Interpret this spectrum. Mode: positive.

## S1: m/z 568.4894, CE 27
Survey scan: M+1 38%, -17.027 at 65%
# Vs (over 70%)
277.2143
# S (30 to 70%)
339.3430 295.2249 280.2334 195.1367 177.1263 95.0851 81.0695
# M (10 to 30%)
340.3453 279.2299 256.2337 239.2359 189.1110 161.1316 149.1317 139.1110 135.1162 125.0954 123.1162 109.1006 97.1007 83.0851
Best ion formula, uncertain: C34H66NO5+. Retention time: 10.9 min.
Peaks:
- 295.2249: C18H31O3+
- 279.2299: C18H31O2+
- 277.2143: C18H29O2+
- 239.2359: C16H31O+
- 195.1367: C12H19O2+
- 189.1110: C9H17O4+
- 177.1263: C12H17O+
- 161.1316: C12H17+
- 149.1317: C11H17+
- 139.1110: C9H15O+
- 135.1162: C10H15+
- 125.0954: C8H13O+
- 123.1162: C9H15+
- 109.1006: C8H13+
- 97.1007: C7H13+
- 95.0851: C7H11+
- 83.0851: C6H11+
- 81.0695: C6H9+

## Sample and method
Organism: Helicoverpa armigera
Mass spectrometer: Thermo Fusion Tribrid Orbitrap
Time: mid response (12-24 h)
Medium: artificial diet
Method: positive mode
Material: whole larvae
Treatment: artificial diet (control)
Sample: sample source: Mid
Dataset: Metabolic and Lipidomic Trade-offs in Helicoverpa armigera: Dynamics Under Plant Protease Inhibitor-Induced Stress
Repository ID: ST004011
